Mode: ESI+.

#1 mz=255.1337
major (> 25 %):
84.081 [C5H10N+], 87.044 [C4H7O2+], 89.060 [C4H9O2+], 127.039 [C6H7O3+], 167.086, 191.118 [C11H15N2O+], 192.066 [C10H10NO3+], 227.139 [C11H19N2O3+], 239.149, 255.133 [precursor]
minor (≤ 25 %):
70.065 [C4H8N+], 81.034 [C5H5O+], 83.049 [C5H7O+], 95.049 [C6H7O+], 98.060 [C5H8NO+], 101.060 [C5H9O2+], 126.055 [C6H8NO2+], 130.087 [C6H12NO2+], 133.086 [C6H13O3+], 138.055 [C7H8NO2+], 140.107 [C8H14NO+], 146.060 [C9H8NO+], 210.113 [C11H16NO3+], 219.112 [C12H15N2O2+], 237.123 [C12H17N2O3+], 238.071, 238.107 [C12H16NO4+], 238.119
Which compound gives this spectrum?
Ion C12H19N2O4+, likely [M+H]+ of C12H18N2O4; structure open. A better scan would help confirm this. (p = 0.74). Retention 0.7 min.

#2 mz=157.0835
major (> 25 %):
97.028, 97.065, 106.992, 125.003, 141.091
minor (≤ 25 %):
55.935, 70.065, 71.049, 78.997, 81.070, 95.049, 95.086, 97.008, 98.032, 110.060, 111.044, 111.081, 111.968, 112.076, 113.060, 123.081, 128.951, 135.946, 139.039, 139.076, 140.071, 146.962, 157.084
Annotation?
Tentative composition C6H14NaO3+. A better scan would help confirm this. Much of the strong signal is not assigned to this ion. Retention 0.7 min.

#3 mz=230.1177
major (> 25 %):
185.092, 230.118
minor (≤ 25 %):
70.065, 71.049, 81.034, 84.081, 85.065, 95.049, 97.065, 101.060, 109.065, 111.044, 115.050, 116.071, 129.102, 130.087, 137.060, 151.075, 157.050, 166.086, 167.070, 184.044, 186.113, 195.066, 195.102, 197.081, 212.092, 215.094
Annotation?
Ion formula C14H16NO2+; adduct and structure open. A better scan would help confirm this. Retention 0.6 min.

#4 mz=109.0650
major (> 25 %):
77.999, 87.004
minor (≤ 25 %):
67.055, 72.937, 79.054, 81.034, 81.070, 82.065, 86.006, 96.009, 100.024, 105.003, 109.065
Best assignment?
Ion formula C7H9O+; adduct and structure open. This ion alone may not settle the call. Much of the strong signal is not assigned to this ion. Retention 0.8 min.

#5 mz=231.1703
major (> 25 %):
86.097 [C5H12N+]
minor (≤ 25 %):
69.070 [C5H9+], 74.060 [C3H8NO+], 87.100, 231.170 [precursor]
Identity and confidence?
Tentatively H-Ile-Val-OH, CCC(C)C(N)C(=O)NC(C(=O)O)C(C)C or a related isomer (C11H22N2O3, [M+H]+). (p = 0.51). Retention 0.7 min.
Ranked candidates for C11H22N2O3 [M+H]+: H-Ile-Val-OH, CCC(C)C(N)C(=O)NC(C(=O)O)C(C)C (0.51) | Leucylvaline, CC(C)CC(N)C(=O)NC(C(=O)O)C(C)C (0.06) | not listed (0.43)

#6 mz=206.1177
major (> 25 %):
108.044 [C6H6NO+], 206.118 [precursor]
minor (≤ 25 %):
71.049 [C4H7O+], 80.050 [C5H6N+], 81.034 [C5H5O+], 81.070 [C6H9+], 93.070 [C7H9+], 97.065 [C6H9O+], 101.060 [C5H9O2+], 107.086 [C8H11+], 108.081 [C7H10N+], 111.080 [C7H11O+], 113.060 [C6H9O2+], 123.044 [C7H7O2+], 125.060 [C7H9O2+], 125.096 [C8H13O+], 139.076 [C8H11O2+], 153.055, 153.091 [C9H13O2+], 156.975, 160.039, 162.055 [C9H8NO2+], 162.091 [C10H12NO+], 171.065, 171.101, 178.050, 184.970, 190.051
Which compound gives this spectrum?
Ion C12H16NO2+, likely [M+H]+ of C12H15NO2; structure open. (p = 0.80). Retention 0.7 min.

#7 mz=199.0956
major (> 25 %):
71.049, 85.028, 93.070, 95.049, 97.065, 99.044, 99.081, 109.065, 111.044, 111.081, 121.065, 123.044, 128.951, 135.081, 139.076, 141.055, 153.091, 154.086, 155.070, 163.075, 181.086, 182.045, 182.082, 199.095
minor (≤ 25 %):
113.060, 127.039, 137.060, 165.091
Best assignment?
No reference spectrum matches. Formula: undetermined. Neutral losses: H2O to 181.086, 2 H2O to 163.075, C2H4O2 to 139.076, CH2O2 + H2O to 135.081. Fragments with one fitting formula: 155.070 C8H11O3+, 154.086 C8H12NO2+, 141.055 C7H9O3+, 139.076 C8H11O2+, 137.060 C8H9O2+, 135.081 C9H11O+, 127.039 C6H7O3+, 123.044 C7H7O2+, 121.065 C8H9O+, 113.060 C6H9O2+, 111.081 C7H11O+, 111.044 C6H7O2+, 109.065 C7H9O+, 99.081 C6H11O+, 99.044 C5H7O2+, 97.065 C6H9O+, 95.049 C6H7O+, 93.070 C7H9+, 85.028 C4H5O2+, 71.049 C4H7O+. Retention 0.7 min.

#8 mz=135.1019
major (> 25 %):
73.065 [C4H9O+]
minor (≤ 25 %):
59.050 [C3H7O+], 74.068, 81.070 [C6H9+], 89.060 [C4H9O2+], 91.054, 109.065
Annotation?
Tentatively 2-(2-Ethoxyethoxy)ethanol, CCOCCOCCO or a related isomer (C6H14O3, [M+H]+). (p = 0.53). Retention 0.8 min.
Ranked candidates for C6H14O3 [M+H]+: 2-(2-Ethoxyethoxy)ethanol, CCOCCOCCO (0.47) | not listed (0.53)

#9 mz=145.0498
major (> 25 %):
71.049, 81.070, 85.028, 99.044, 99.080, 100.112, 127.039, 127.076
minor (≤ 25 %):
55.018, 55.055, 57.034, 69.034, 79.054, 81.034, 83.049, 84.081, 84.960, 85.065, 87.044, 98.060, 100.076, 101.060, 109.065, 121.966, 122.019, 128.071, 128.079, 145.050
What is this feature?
Tentative composition C6H9O4+. Retention 0.7 min.

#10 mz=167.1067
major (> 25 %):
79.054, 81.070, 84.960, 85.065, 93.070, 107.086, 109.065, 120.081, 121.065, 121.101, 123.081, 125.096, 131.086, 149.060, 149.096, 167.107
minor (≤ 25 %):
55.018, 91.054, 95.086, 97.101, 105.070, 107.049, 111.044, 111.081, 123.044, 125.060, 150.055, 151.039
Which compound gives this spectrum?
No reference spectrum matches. Formula: undetermined. Neutral losses: H2O to 149.096, C2H2O to 125.096, CH2O2 to 121.101, C2H4O2 to 107.086. Fragments with one fitting formula: 149.096 C10H13O+, 125.096 C8H13O+, 125.060 C7H9O2+, 123.081 C8H11O+, 123.044 C7H7O2+, 121.101 C9H13+, 121.065 C8H9O+, 120.081 C8H10N+, 111.081 C7H11O+, 111.044 C6H7O2+, 109.065 C7H9O+, 107.086 C8H11+, 107.049 C7H7O+, 105.070 C8H9+, 97.101 C7H13+, 95.086 C7H11+, 93.070 C7H9+, 91.054 C7H7+, 85.065 C5H9O+, 81.070 C6H9+, 79.054 C6H7+, 55.018 C3H3O+. Retention 0.7 min.

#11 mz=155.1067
major (> 25 %):
72.937, 81.070 [C6H9+], 95.049 [C6H7O+], 95.086 [C7H11+], 97.029 [C5H5O2+], 97.065 [C6H9O+], 99.044 [C5H7O2+], 109.065 [C7H9O+], 111.044 [C6H7O2+], 113.964, 139.076 [C8H11O2+], 155.107 [precursor]
minor (≤ 25 %):
67.055 [C5H7+], 71.049 [C4H7O+], 83.049 [C5H7O+], 85.029 [C4H5O2+], 85.065 [C5H9O+], 90.948, 93.070 [C7H9+], 109.101 [C8H13+], 110.060, 111.081 [C7H11O+], 113.096 [C7H13O+], 131.974, 137.024, 137.060, 137.096 [C9H13O+], 138.019
What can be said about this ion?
Ion C9H15O2+, likely [M+H]+ of C9H14O2; structure open. (p = 0.96). Retention 0.7 min.
Ranked candidates for C9H14O2 [M+H]+: 4-methyloct-3-ene-2,7-dione, CC(=O)C=C(C)CCC(C)=O (0.06) | 3-methyloct-3-ene-2,7-dione, CC(=O)CCC=C(C)C(C)=O (0.06) | not listed (0.88)

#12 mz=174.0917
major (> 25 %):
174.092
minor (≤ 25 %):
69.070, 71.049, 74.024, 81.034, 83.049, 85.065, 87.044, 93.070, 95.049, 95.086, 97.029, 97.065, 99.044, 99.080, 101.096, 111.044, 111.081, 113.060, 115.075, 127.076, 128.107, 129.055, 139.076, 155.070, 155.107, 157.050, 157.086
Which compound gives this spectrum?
Tentative composition C11H12NO+. A better scan would help confirm this. Retention 0.6 min.

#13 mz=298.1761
major (> 25 %):
125.070 [C6H9N2O+], 280.166 [C14H22N3O3+], 298.176 [precursor]
minor (≤ 25 %):
81.044 [C4H5N2+], 81.047, 87.043 [C4H7O2+], 89.059, 95.059, 107.060 [C6H7N2+], 120.080, 124.086 [C6H10N3+], 133.085, 142.098 [C6H12N3O+], 215.000, 222.076, 234.112 [C13H16NO3+], 262.108, 262.155 [C14H20N3O2+], 264.086, 280.118, 281.169
What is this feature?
Tentative composition C14H24N3O4+. A better scan would help confirm this. (p = 0.73). Retention 0.8 min.

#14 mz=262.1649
major (> 25 %):
70.065, 81.034 [C5H5O+], 84.044, 86.096, 127.076 [C7H11O2+], 132.102, 189.069, 197.129, 199.097 [C10H15O4+], 243.134
minor (≤ 25 %):
87.044 [C4H7O2+], 87.100, 99.044 [C5H7O2+], 109.065 [C7H9O+], 111.044 [C6H7O2+], 133.106, 165.091 [C10H13O2+], 169.086 [C9H13O3+], 181.086 [C10H13O3+], 183.102 [C10H15O3+], 198.132, 201.076, 209.081, 216.123 [C10H18NO4+], 229.107, 244.118, 244.137, 246.063
What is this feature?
Ion formula C12H24NO5+; adduct and structure open. A better scan would help confirm this. (p = 0.95). Retention 0.8 min.

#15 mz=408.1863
major (> 25 %):
167.070 [C9H11O3+]
minor (≤ 25 %):
168.074, 193.086 [C11H13O3+], 211.097 [C11H15O4+], 229.107 [C11H17O5+]
What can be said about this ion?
Tentatively COc1cc(CC(O)CO)cc(OC)c1OC1OC(CO)C(O)C(O)C1O or a related isomer (C17H26O10, [M+NH4]+). (p = 0.53). Retention 0.7 min.
Ranked candidates for C17H26O10 [M+NH4]+: COc1cc(CC(O)CO)cc(OC)c1OC1OC(CO)C(O)C(O)C1O (0.53) | Todatriol glucoside, COc1cc(CC(O)COC2OC(CO)C(O)C(O)C2O)cc(O)c1OC (0.10) | COc1cc(CC(O)COC2OC(CO)C(O)C(O)C2O)cc(OC)c1O (0.06) | not listed (0.31)

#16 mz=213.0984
major (> 25 %):
170.080 [C6H10N4O2+•], 185.104 [C7H13N4O2+]
minor (≤ 25 %):
86.097 [C5H12N+], 99.044, 108.044, 109.065, 122.060, 126.055 [C6H8NO2+], 137.060, 141.066, 141.103 [C7H13N2O+], 150.055, 151.076, 155.070, 167.071, 168.066, 168.102, 169.050, 169.086, 169.134, 179.070, 186.107, 196.097, 197.081, 197.129, 213.098 [precursor]
Which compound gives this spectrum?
Tentative composition C8H13N4O3+. (p = 0.61). Retention 0.7 min.

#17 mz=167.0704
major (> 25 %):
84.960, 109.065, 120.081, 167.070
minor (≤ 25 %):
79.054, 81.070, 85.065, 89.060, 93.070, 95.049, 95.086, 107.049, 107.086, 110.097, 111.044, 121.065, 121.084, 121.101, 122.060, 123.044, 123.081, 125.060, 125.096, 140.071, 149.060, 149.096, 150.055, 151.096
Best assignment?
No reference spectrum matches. Formula: undetermined. Neutral losses: C2H2O to 125.060, CO2 to 123.081, CH2O2 to 121.065, C3H2O3 to 81.070. Fragments with one fitting formula: 125.060 C7H9O2+, 123.081 C8H11O+, 123.044 C7H7O2+, 122.060 C7H8NO+, 121.065 C8H9O+, 111.044 C6H7O2+, 109.065 C7H9O+, 107.086 C8H11+, 107.049 C7H7O+, 95.086 C7H11+, 95.049 C6H7O+, 93.070 C7H9+, 89.060 C4H9O2+, 85.065 C5H9O+, 81.070 C6H9+, 79.054 C6H7+. Retention 0.6 min.

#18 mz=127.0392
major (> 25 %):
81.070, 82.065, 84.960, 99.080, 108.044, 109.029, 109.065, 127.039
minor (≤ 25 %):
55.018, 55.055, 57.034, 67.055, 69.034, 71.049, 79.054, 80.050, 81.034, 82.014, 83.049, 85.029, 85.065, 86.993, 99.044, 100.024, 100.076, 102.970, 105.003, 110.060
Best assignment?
Tentative composition C6H7O3+. Much of the strong signal is not assigned to this ion. Retention 0.8 min.

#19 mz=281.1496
major (> 25 %):
72.081 [C4H10N+], 136.076 [C8H10NO+]
minor (≤ 25 %):
55.055 [C4H7+], 87.044, 101.060 [C5H9O2+], 119.049 [C8H7O+], 120.081 [C8H10N+], 121.065, 123.079, 125.071, 137.079, 165.055, 182.082 [C9H12NO3+], 182.118 [C10H16NO2+], 209.092, 237.087 [C11H13N2O4+], 264.123 [C14H18NO4+], 264.171, 281.149 [precursor]
What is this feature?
Tentatively Val-Tyr, CC(C)C(N)C(=O)NC(Cc1ccc(O)cc1)C(=O)O or a related isomer (C14H20N2O4, [M+H]+). Class: Carboxylic acids and derivatives. (p = 0.66). Retention 0.7 min.
Ranked candidates for C14H20N2O4 [M+H]+: Val-Tyr, CC(C)C(N)C(=O)NC(Cc1ccc(O)cc1)C(=O)O (0.21) | Tyrosyl-Valine, CC(C)C(NC(=O)C(N)Cc1ccc(O)cc1)C(=O)O (0.05) | not listed (0.74)

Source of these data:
Organism: Homo sapiens
Acquired on: Q Exactive
Study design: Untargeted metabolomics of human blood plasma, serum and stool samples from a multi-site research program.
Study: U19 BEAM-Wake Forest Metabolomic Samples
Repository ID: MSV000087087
